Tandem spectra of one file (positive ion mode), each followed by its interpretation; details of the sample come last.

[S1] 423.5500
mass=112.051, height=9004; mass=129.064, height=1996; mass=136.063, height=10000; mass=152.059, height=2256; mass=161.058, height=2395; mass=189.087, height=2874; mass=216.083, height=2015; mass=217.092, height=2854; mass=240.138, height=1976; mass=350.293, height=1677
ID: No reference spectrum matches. Formula: undetermined. Eluted at 2.7 min.

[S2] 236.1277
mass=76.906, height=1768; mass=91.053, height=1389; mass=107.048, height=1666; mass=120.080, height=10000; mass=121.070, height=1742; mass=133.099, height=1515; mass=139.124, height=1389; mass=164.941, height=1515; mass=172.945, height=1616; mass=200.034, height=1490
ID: Tentative composition C13H18NO3+. Some main peaks are unassigned, so the spectrum may be mixed. Eluted at 4.6 min.

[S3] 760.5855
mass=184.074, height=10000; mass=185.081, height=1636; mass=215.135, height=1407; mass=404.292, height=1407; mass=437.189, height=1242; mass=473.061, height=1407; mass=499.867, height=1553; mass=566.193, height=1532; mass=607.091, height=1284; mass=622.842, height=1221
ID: Ion formula C42H83NO8P+; adduct and structure open. A better scan would help confirm this. Eluted at 5.0 min.

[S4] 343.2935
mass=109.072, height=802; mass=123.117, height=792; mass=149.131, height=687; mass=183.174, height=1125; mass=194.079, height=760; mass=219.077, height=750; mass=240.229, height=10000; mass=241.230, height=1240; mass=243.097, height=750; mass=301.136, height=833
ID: Ion formula C19H39N2O3+; adduct and structure open. Some main peaks are unassigned, so the spectrum may be mixed. Eluted at 5.7 min.

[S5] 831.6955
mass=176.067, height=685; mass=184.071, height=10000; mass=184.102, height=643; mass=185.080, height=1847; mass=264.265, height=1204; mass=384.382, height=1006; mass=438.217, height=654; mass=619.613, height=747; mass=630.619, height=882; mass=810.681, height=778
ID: Tentative composition C47H96N2O7P+. A better scan would help confirm this. Eluted at 5.7 min.
Fragment ions: 185.080 = C9H13O4+; 384.382 = C24H50NO2+; 630.619 = C42H80NO2+

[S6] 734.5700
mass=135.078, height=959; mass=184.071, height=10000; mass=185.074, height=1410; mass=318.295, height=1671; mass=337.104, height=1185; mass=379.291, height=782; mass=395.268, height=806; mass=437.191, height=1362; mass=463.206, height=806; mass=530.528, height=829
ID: Tentative composition C40H81NO8P+. Likely class: Glycerophospholipids. Eluted at 6.4 min.
Fragment ions: 395.268 = C23H40O3P+; 530.528 = C36H68NO+

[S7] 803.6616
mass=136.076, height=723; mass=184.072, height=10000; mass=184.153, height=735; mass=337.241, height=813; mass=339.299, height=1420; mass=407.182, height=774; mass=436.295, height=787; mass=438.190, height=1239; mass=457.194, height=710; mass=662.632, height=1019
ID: A weak lead: SM 40:1;O3, C45H91N2O7P, [M+H]+. A better scan would help confirm this. Eluted at 6.4 min.
Fragment ions: 136.076 = C8H10NO+; 339.299 = C20H39N2O2+; 436.295 = C25H43NO3P+

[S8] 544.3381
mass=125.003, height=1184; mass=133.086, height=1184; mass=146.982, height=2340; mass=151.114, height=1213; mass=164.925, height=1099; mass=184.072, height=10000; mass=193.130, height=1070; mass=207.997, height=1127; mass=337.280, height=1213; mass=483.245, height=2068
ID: Tentative composition C28H51NO7P+. Likely class: Glycerophospholipids. Eluted at 6.5 min.
Fragment ions: 146.982 = C4H4O4P+

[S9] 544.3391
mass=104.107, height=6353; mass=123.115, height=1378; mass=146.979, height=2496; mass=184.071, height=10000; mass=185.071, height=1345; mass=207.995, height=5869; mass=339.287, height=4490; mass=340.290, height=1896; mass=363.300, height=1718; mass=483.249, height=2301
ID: Likely formula C28H50NO7P ([M+H]+, ion C28H51NO7P+). Likely class: Glycerophospholipids. A better scan would help confirm this. Eluted at 6.6 min.
Fragment ions: 104.107 = C5H14NO+; 339.287 = C21H39O3+; 363.300 = C20H44O3P+

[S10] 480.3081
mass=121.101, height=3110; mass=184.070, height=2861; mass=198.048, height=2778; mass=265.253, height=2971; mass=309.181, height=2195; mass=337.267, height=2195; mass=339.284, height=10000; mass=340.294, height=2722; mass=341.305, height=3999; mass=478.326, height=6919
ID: Ion formula C23H47NO7P+; adduct and structure open. A better scan would help confirm this. Eluted at 6.6 min.

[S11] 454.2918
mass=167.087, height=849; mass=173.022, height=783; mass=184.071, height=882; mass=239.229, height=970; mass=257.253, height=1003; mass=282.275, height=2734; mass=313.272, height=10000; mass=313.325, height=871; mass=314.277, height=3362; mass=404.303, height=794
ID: Tentative composition C21H45NO7P+. Likely class: Glycerophospholipids. Eluted at 6.7 min.
Fragment ions: 313.272 = C19H37O3+

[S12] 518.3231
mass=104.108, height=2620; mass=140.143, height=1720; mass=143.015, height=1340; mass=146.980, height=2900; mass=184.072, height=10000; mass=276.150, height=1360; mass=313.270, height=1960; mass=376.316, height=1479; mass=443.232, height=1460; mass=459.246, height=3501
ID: Ion formula C26H49NO7P+; adduct and structure open. A better scan would help confirm this. Eluted at 6.7 min.

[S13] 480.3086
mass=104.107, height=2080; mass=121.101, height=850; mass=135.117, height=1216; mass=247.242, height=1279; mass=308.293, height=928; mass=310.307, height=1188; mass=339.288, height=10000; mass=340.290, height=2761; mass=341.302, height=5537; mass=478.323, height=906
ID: Ion formula C23H47NO7P+; adduct and structure open. Likely class: Glycerophospholipids. A better scan would help confirm this. Eluted at 6.7 min.
Fragment ions: 104.107 = C5H14NO+; 121.101 = C9H13+; 135.117 = C10H15+; 247.242 = C18H31+; 308.293 = C20H38NO+; 339.288 = C21H39O3+; 341.302 = C21H41O3+

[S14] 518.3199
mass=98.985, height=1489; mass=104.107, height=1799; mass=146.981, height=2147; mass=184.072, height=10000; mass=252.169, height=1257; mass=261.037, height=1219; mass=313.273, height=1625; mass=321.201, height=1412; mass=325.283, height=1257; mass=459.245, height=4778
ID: Tentative composition C24H50NNaO7P+. A better scan would help confirm this. Eluted at 6.8 min.
Fragment ions: 104.107 = C5H14NO+; 146.981 = C2H5NaO4P+; 313.273 = C19H37O3+; 459.245 = C21H41NaO7P+

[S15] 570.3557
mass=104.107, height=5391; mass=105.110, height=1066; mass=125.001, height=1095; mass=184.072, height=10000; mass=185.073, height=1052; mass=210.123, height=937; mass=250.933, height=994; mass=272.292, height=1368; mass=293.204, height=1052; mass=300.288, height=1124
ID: Tentative composition C30H53NO7P+. A better scan would help confirm this. Eluted at 6.9 min.
Fragment ions: 104.107 = C5H14NO+; 272.292 = C17H38NO+; 300.288 = C18H38NO2+

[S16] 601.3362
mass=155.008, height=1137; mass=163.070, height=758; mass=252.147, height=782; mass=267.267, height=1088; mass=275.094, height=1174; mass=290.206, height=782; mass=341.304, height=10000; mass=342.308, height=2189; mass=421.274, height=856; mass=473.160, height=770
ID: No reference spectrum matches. Formula: undetermined. Eluted at 6.9 min.

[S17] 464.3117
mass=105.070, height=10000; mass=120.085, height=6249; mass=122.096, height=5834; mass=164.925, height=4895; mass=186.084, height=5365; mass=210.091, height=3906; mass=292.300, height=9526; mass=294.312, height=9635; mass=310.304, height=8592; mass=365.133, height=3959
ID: Tentative composition C23H47NO6P+. A better scan would help confirm this. Eluted at 7.0 min.

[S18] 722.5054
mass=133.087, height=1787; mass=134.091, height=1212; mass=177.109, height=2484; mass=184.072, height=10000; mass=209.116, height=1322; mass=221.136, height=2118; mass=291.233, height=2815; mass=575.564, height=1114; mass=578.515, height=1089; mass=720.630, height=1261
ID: Tentative composition C41H73NO7P+. Likely class: Glycerophospholipids. Eluted at 7.1 min.
Fragment ions: 209.116 = C12H17O3+; 578.515 = C36H68NO4+

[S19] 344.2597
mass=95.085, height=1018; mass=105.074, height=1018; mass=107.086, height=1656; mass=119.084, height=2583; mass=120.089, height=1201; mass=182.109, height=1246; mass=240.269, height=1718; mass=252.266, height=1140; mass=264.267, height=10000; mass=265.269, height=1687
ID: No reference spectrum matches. Candidate ion formulas, none certain: C19H38NO2S+ (score 0.20, explains 47%). Fragments with one fitting formula: 95.085 C7H11+. Eluted at 7.2 min.

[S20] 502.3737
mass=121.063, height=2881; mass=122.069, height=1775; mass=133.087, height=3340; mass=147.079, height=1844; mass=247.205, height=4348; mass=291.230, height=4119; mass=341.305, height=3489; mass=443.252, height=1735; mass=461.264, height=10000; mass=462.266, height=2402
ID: Tentative composition C27H52NO7+. A better scan would help confirm this. Some main peaks are unassigned, so the spectrum may be mixed. Eluted at 7.2 min.

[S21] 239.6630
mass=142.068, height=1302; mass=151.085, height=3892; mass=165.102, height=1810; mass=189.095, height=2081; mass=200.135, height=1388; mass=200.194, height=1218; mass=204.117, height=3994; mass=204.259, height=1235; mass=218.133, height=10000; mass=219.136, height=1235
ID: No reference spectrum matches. Formula: undetermined. Eluted at 7.4 min.

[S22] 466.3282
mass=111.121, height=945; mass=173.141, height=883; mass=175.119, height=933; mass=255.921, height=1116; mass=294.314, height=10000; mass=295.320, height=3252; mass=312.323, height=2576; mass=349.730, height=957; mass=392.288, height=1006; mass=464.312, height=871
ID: Tentative composition C23H49NO6P+. Likely class: Glycerophospholipids. Eluted at 7.4 min.
Fragment ions: 294.314 = C20H40N+; 312.323 = C20H42NO+

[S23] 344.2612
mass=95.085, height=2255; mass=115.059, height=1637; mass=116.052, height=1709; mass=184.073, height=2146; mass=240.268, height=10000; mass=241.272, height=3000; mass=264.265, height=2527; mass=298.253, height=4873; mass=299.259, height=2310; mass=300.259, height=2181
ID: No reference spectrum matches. Formula: undetermined. Fragments with one fitting formula: 95.085 C7H11+. Eluted at 7.6 min.

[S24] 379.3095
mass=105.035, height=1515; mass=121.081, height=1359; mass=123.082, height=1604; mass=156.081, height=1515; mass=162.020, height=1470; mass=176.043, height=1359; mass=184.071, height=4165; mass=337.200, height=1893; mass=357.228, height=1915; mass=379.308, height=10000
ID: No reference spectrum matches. Formula: undetermined. Fragments with one fitting formula: 156.081 C11H10N+. Eluted at 7.7 min.

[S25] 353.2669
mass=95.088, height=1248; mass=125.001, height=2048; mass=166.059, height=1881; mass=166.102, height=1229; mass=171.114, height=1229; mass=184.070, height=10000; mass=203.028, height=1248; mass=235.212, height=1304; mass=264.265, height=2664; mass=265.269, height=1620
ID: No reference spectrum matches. Formula: undetermined. Eluted at 7.9 min.

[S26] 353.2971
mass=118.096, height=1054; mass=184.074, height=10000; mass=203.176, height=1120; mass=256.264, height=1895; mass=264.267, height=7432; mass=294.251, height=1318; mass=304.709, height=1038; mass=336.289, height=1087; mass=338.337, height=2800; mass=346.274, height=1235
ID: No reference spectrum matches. Formula: undetermined. Fragments with one fitting formula: 118.096 C4H12N3O+. Eluted at 8.0 min.

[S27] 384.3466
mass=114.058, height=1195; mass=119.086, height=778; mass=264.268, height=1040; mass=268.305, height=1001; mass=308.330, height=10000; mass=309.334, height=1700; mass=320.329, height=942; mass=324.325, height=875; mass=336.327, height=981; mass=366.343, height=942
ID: Tentative composition C23H46NO3+. Eluted at 8.0 min.
Fragment ions: 119.086 = C9H11+; 264.268 = C18H34N+; 308.330 = C21H42N+; 320.329 = C22H42N+; 324.325 = C21H42NO+; 336.327 = C22H42NO+

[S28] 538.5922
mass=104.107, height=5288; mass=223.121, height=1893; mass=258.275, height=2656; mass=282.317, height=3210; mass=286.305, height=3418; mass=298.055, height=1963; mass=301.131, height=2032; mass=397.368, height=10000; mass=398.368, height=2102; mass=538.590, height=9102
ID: Tentative composition C36H76NO+. A better scan would help confirm this. Some main peaks are unassigned, so the spectrum may be mixed. Eluted at 8.2 min.

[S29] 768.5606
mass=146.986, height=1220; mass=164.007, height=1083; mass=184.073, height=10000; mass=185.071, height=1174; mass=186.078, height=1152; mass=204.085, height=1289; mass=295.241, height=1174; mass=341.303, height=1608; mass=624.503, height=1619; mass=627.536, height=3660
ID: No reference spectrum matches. Formula: undetermined. Eluted at 8.4 min.

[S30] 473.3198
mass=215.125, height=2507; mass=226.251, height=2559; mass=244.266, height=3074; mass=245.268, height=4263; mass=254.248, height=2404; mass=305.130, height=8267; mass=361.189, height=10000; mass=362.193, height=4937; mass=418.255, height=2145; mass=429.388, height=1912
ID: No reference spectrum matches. Formula: undetermined. Eluted at 9.0 min.

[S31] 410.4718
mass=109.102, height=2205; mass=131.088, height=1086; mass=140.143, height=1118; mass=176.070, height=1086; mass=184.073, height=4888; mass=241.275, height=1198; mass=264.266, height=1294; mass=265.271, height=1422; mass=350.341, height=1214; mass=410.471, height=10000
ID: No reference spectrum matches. Formula: undetermined. Fragments with one fitting formula: 140.143 C9H18N+, 109.102 C8H13+. Eluted at 9.3 min.

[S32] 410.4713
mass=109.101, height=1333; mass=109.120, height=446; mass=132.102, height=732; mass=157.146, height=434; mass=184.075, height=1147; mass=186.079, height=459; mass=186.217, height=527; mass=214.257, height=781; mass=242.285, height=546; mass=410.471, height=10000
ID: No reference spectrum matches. Formula: undetermined. Fragments with one fitting formula: 109.101 C8H13+. Eluted at 9.5 min.

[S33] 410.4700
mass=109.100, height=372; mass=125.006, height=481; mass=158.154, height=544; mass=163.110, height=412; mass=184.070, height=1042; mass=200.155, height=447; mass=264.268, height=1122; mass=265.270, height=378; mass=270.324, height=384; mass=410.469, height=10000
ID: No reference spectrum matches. Formula: undetermined. Fragments with one fitting formula: 109.100 C8H13+. Eluted at 9.5 min.

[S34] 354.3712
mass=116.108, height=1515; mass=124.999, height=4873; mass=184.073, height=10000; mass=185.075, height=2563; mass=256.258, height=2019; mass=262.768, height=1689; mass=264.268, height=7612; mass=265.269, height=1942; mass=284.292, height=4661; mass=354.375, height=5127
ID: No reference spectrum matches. Formula: undetermined. Eluted at 9.6 min.

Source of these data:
Species: Homo sapiens
Instrument: maXis
Treatment: culture in medium at set pH
Clinical group: cystic fibrosis
Dose: pH 6
Material: cystic fibrosis sputum
Data set: WinCF pH Experiment Dec 2015
